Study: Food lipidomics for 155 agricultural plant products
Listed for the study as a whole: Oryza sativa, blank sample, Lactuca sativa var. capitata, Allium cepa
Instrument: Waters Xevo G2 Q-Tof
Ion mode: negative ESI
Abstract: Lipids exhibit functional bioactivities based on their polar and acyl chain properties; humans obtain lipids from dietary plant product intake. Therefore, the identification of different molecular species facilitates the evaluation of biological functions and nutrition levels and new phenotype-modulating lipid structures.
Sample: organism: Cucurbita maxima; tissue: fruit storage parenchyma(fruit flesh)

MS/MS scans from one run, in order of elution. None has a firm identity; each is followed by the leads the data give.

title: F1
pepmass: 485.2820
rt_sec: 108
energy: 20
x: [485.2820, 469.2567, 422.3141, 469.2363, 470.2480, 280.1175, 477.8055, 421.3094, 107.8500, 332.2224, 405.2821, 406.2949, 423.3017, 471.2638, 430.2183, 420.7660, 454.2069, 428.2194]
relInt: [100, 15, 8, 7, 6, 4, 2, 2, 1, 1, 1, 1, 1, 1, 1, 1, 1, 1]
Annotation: Best ion formula, uncertain: C29H42O4P-. This scan alone may not settle the call.

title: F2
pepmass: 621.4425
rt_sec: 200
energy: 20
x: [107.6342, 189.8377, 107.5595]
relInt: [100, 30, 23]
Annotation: Best ion formula, uncertain: C36H61O8-. This scan alone may not settle the call. Some main peaks are unassigned, so the spectrum may be mixed.

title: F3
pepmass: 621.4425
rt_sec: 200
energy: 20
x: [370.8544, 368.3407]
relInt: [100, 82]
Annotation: Best ion formula, uncertain: C36H61O8-. This scan alone may not settle the call. Some main peaks are unassigned, so the spectrum may be mixed.

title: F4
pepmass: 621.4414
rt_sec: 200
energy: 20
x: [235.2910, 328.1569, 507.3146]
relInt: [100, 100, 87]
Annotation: Best ion formula, uncertain: C36H61O8-. This scan alone may not settle the call. Some main peaks are unassigned, so the spectrum may be mixed.

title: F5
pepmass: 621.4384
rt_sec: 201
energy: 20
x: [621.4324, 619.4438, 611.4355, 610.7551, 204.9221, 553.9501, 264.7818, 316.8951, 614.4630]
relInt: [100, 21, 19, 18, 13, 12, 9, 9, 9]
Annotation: Best ion formula, uncertain: C36H61O8-. This scan alone may not settle the call.

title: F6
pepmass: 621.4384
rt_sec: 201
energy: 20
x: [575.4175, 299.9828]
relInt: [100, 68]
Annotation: Best ion formula, uncertain: C36H61O8-. This scan alone may not settle the call. Some main peaks are unassigned, so the spectrum may be mixed.

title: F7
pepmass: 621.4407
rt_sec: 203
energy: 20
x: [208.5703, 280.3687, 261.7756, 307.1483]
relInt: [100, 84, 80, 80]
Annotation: Best ion formula, uncertain: C36H61O8-. This scan alone may not settle the call. Some main peaks are unassigned, so the spectrum may be mixed.

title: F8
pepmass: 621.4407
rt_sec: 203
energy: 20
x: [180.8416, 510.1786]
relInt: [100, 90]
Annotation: Best ion formula, uncertain: C36H61O8-. This scan alone may not settle the call. Some main peaks are unassigned, so the spectrum may be mixed.

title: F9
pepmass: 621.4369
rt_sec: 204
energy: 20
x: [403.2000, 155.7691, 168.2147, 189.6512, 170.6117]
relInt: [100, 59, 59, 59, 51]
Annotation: Best ion formula, uncertain: C36H61O8-. This scan alone may not settle the call. Some main peaks are unassigned, so the spectrum may be mixed.

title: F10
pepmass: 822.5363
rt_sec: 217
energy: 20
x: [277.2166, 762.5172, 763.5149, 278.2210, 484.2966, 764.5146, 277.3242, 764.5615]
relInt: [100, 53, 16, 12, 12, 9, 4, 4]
label: ["C18H29O2-", null, null, null, null, null, null, null]
Annotation: A weak lead: PC 36:6, C44H76NO8P, [M+HCOO]-.

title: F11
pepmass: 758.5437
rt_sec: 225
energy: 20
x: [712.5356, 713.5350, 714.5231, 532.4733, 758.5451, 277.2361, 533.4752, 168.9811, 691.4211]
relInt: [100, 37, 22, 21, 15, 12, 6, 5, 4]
label: ["C40H74NO9- (CH2O2 lost)", null, "C39H72NO10- (C2H4O lost)", "C34H62NO3-", "C41H76NO11- precursor", "C15H33O4-", null, null, null]
Annotation: Composition C41H76NO11-; not identified further. This scan alone may not settle the call.

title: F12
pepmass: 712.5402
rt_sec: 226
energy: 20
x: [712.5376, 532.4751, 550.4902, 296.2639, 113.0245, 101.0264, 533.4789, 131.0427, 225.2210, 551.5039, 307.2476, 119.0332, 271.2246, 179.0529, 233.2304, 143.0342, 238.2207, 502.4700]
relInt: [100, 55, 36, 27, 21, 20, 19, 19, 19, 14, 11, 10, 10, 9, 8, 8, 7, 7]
label: ["C40H74NO9- precursor", "C34H62NO3-", "C34H64NO4-", null, "C5H5O3-", null, null, null, "C15H29O-", "C35H67O4-", "C16H35O5-", "C4H7O4-", null, null, null, "C6H7O4-", null, null]
Annotation: A weak lead: HexCer 34:2;O3, C40H75NO9, [M-H]-.

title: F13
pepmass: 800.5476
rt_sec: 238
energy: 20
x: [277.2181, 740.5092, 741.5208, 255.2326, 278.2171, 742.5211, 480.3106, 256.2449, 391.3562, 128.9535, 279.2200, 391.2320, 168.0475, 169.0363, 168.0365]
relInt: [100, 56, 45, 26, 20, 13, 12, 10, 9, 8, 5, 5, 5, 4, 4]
label: ["C18H29O2-", null, null, "C16H31O2-", null, null, "C23H47NO7P-", null, "C26H47O2-", null, null, null, "C11H6NO-", null, null]
Annotation: Ion C43H79NO10P-, likely [M+HCOO]- of C42H78NO8P; structure open. Class: Glycerophospholipids. This scan alone may not settle the call.

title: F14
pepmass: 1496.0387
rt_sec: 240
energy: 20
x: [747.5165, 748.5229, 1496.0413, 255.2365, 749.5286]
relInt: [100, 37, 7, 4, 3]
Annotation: Composition C80H153O20P2-; not identified further. This ion alone may not settle the call. Some main peaks are unassigned, so the spectrum may be mixed.

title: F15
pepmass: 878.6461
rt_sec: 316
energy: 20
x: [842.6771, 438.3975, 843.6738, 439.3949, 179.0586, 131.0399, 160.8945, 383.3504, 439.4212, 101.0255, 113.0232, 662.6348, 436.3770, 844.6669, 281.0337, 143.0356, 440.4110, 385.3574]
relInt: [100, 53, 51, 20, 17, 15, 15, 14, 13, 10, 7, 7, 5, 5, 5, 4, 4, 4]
label: ["C48H92NO10- (HCl lost)", "C27H52NO3-", null, "C31H51O-", null, null, null, "C24H47O3-", null, "C4H5O3-", "C5H5O3-", "C44H85ClN-", "C27H50NO3-", null, null, "C6H7O4-", null, null]
Annotation: A weak lead: HexCer 42:1;O4, C48H93NO10, [M+Cl]-.

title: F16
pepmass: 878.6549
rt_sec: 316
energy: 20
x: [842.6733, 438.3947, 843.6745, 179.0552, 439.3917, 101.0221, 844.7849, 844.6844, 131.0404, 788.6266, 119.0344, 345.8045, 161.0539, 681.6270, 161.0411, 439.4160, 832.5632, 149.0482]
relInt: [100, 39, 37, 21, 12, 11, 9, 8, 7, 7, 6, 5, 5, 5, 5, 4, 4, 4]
label: ["C48H92NO10- (HCl lost)", "C27H52NO3-", null, "C6H11O6-", "C31H51O-", null, null, null, null, null, "C4H7O4-", null, null, null, null, "C28H55O3-", null, null]
Annotation: A weak lead: HexCer 42:1;O4, C48H93NO10, [M+Cl]-.

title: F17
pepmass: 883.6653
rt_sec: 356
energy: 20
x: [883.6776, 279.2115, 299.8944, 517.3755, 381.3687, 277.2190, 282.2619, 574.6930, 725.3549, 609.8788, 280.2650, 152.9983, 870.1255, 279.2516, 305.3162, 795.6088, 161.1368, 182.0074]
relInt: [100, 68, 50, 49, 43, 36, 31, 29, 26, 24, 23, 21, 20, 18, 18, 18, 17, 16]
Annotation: Best ion formula, uncertain: C54H91O9-. This scan alone may not settle the call.
